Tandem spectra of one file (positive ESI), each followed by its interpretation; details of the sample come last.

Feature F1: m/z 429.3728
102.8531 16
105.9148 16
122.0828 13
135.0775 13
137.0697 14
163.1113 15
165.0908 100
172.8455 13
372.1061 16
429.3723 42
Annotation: Ion formula C29H49O2+; adduct and structure open. This scan alone may not settle the call. (p = 0.94). Retention 7.0 min. Energy setting: 35.
Annotated peaks: 429.3723 precursor; 165.0908 C10H13O2+; 163.1113 C11H15O+

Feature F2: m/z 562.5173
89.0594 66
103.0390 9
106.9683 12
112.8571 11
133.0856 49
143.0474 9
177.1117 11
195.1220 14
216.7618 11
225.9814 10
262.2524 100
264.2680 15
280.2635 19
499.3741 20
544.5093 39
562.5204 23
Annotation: A weak lead: Cer 36:3;O2, C36H67NO3, [M+H]+. (p = 0.61). Retention 7.0 min. Energy setting: 35.
Annotated peaks: 562.5204 precursor; 280.2635 C18H34NO+; 264.2680 C18H34N+; 262.2524 C18H32N+; 103.0390 C4H7O3+

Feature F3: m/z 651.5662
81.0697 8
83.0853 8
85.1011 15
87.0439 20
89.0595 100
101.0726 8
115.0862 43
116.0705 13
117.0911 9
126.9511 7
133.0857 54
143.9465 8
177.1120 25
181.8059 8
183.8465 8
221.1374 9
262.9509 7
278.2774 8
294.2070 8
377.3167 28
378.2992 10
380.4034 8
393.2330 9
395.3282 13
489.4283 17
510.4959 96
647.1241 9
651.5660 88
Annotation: By mass alone: 117.0911 C6H13O2+, 116.0705 C5H10NO2+, 115.0862 C5H11N2O+, 89.0595 C4H9O2+, 87.0439 C4H7O2+, 85.1011 C6H13+, 83.0853 C6H11+, 81.0697 C6H9+. The spectrum may be mixed. Retention 7.0 min. Energy setting: 35.

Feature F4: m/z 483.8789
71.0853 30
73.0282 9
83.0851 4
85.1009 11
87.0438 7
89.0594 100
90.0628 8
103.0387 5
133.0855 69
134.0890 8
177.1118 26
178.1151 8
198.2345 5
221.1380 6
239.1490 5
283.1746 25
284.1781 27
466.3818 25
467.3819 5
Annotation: By mass alone: 103.0387 C4H7O3+, 89.0594 C4H9O2+, 87.0438 C4H7O2+, 85.1009 C6H13+, 73.0282 C3H5O2+, 71.0853 C5H11+. The spectrum may be mixed. Retention 7.0 min. Energy setting: 35.

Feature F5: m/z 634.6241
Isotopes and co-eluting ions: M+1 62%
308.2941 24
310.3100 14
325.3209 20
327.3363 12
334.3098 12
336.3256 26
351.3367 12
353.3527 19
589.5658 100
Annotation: Neutral losses: C2H7N to 589.5658. Formula candidates: C40H80N3O2+ (score 0.13, explains 89%). Retention 7.1 min. Energy setting: 35.

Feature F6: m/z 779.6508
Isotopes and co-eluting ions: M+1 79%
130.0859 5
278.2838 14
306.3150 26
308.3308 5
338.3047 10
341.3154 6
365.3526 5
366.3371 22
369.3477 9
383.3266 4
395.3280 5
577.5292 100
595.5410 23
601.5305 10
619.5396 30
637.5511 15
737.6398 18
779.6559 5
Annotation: Neutral losses: C2H2O to 737.6398. By mass alone: 130.0859 C6H12NO2+. Retention 7.1 min. Energy setting: 35.

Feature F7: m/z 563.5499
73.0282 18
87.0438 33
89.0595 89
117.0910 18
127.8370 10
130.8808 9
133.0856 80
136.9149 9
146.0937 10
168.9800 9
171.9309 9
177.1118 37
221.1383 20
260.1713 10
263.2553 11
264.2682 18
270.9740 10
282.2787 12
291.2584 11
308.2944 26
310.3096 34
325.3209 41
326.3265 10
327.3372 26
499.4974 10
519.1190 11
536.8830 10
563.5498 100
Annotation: Ion formula probably C36H71N2O2+. Another ion of the same compound would help confirm this. The spectrum may be mixed. Retention 7.1 min. Energy setting: 35.

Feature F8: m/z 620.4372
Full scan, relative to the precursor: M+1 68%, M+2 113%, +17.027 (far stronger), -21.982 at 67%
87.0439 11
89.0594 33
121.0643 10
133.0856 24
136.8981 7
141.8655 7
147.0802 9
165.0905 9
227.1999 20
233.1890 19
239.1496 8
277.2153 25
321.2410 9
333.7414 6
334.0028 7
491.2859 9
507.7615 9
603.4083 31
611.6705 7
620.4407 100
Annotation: Neutral losses: NH3 to 603.4083. By mass alone: 121.0643 C8H9O+, 89.0594 C4H9O2+, 87.0439 C4H7O2+. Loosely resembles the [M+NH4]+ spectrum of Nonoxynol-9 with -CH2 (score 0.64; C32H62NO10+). Retention 7.1 min. Energy setting: 35.

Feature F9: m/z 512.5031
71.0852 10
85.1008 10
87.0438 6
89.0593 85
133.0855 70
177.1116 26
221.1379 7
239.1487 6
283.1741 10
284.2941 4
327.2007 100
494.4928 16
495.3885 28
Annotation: Ion formula C32H66NO3+; adduct and structure open. Class: Sphingolipids. (p = 0.95) The spectrum may be mixed. Retention 7.1 min. Energy setting: 35.
Annotated peaks: 494.4928 C32H64NO2+; 284.2941 C18H38NO+; 87.0438 C4H7O2+; 85.1008 C6H13+; 71.0852 C5H11+

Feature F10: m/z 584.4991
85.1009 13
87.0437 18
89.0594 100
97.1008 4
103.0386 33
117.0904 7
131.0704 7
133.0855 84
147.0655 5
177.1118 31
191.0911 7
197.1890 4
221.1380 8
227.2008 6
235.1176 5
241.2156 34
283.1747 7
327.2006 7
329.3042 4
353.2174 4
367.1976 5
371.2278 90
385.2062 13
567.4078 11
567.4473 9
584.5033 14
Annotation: A weak lead: Cer 36:3;O2, C36H67NO3, [M+Na]+. Another ion of the same compound would help confirm this. (p = 0.68) The spectrum may be mixed. Retention 7.1 min. Energy setting: 35.
Annotated peaks: 584.5033 precursor; 329.3042 C20H41O3+; 241.2156 C15H29O2+; 227.2008 C14H27O2+; 197.1890 C13H25O+; 131.0704 C6H11O3+; 117.0904 C6H13O2+; 103.0386 C4H7O3+; 97.1008 C7H13+; 87.0437 C4H7O2+; 85.1009 C6H13+

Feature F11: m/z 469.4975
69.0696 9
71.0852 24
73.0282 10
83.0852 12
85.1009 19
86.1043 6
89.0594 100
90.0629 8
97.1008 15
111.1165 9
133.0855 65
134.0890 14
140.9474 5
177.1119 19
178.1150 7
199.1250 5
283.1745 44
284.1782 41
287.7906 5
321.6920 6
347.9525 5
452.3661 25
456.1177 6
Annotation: Ion formula probably C31H65O2+. This scan alone may not settle the call. Some main peaks are unassigned, so the spectrum may be mixed. The spectrum may be mixed. Retention 7.1 min. Energy setting: 35.

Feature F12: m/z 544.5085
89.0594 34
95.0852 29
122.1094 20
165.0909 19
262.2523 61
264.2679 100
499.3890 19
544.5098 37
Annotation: Ion formula probably C36H66NO2+. This scan alone may not settle the call. (p = 0.84). Retention 7.1 min. Energy setting: 35.
Annotated peaks: 544.5098 precursor; 264.2679 C18H34N+; 262.2523 C18H32N+; 165.0909 C10H13O2+; 95.0852 C7H11+

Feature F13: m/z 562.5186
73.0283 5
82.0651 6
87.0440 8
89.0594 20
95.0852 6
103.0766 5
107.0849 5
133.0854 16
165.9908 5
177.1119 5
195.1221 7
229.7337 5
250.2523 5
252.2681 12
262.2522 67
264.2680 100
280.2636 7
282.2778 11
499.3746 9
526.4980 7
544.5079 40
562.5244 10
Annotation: Ion C36H68NO3+, likely [M+H]+ of C36H67NO3; structure open. (p = 0.88) The spectrum may be mixed. Retention 7.1 min. Energy setting: 35.
Annotated peaks: 562.5244 precursor; 544.5079 C36H66NO2+; 526.4980 C36H64NO+; 282.2778 C18H36NO+; 280.2636 C18H34NO+; 264.2680 C18H34N+; 262.2522 C18H32N+; 252.2681 C17H34N+; 250.2523 C17H32N+; 107.0849 C8H11+; 95.0852 C7H11+; 87.0440 C4H7O2+; 82.0651 C5H8N+; 73.0283 C3H5O2+

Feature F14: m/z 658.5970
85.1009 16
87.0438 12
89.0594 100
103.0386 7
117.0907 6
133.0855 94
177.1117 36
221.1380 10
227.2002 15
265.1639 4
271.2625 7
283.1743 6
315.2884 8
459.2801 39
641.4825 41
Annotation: By mass alone: 117.0907 C6H13O2+, 103.0386 C4H7O3+, 89.0594 C4H9O2+, 87.0438 C4H7O2+, 85.1009 C6H13+. The spectrum may be mixed. Retention 7.1 min. Energy setting: 35.

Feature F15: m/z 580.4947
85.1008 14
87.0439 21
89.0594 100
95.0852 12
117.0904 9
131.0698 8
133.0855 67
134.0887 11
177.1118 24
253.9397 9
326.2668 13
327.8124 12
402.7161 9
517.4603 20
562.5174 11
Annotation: Ion C35H66NO5+, likely [M+NH4]+ of C35H62O5; structure open. (p = 0.86). Retention 7.1 min. Energy setting: 35.
Annotated peaks: 517.4603 C34H61O3+; 326.2668 C19H36NO3+; 131.0698 C6H11O3+; 117.0904 C6H13O2+; 95.0852 C7H11+; 87.0439 C4H7O2+; 85.1008 C6H13+

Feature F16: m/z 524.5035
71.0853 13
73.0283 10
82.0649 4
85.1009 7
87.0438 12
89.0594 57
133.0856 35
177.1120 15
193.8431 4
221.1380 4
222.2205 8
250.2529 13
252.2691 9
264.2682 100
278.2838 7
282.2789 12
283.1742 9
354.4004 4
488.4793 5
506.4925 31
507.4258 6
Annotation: Probably Cer 33:1;O2, C33H65NO3, as [M+H]+. (p = 0.90) The spectrum may be mixed. Retention 7.1 min. Energy setting: 35.
Annotated peaks: 506.4925 C33H64NO2+; 488.4793 C33H62NO+; 282.2789 C18H36NO+; 278.2838 C19H36N+; 264.2682 C18H34N+; 250.2529 C17H32N+; 222.2205 C15H28N+; 87.0438 C4H7O2+; 85.1009 C6H13+; 82.0649 C5H8N+; 73.0283 C3H5O2+; 71.0853 C5H11+

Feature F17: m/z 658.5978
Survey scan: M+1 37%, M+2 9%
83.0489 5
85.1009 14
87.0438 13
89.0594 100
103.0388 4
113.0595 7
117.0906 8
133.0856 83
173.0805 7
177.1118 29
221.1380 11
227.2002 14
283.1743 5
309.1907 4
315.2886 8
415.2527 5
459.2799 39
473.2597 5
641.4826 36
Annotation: By mass alone: 173.0805 C8H13O4+, 117.0906 C6H13O2+, 113.0595 C6H9O2+, 89.0594 C4H9O2+, 87.0438 C4H7O2+, 85.1009 C6H13+, 83.0489 C5H7O+. Retention 7.1 min. Energy setting: 35.

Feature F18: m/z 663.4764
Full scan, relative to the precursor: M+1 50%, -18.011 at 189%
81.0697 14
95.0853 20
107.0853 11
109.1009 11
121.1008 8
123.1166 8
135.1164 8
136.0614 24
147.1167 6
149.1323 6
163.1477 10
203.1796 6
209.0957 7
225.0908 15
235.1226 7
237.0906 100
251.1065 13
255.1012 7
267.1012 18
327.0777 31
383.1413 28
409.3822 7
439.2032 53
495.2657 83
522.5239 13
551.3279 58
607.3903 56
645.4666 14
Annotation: Ion formula probably C37H68NaO8+. The call may need more than this one scan. Retention 7.2 min. Energy setting: 35.

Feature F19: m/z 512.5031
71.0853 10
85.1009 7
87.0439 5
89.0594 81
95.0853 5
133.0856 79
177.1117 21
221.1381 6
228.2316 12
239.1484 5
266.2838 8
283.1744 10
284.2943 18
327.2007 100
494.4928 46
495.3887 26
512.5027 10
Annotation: Ion formula C32H66NO3+; adduct and structure open. (p = 0.95) The spectrum may be mixed. Retention 7.2 min. Energy setting: 35.
Annotated peaks: 512.5027 precursor; 494.4928 C32H64NO2+; 284.2943 C18H38NO+; 266.2838 C18H36N+; 228.2316 C14H30NO+; 95.0853 C7H11+; 87.0439 C4H7O2+; 85.1009 C6H13+; 71.0853 C5H11+

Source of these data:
Species: Homo sapiens
Acquired on: Obitrap ID-X Tribrid
Material: tibial bone
Time: 219 days post-mortem
Decomposition stage: Skeletonised
Clinical group: deceased body donor
Method: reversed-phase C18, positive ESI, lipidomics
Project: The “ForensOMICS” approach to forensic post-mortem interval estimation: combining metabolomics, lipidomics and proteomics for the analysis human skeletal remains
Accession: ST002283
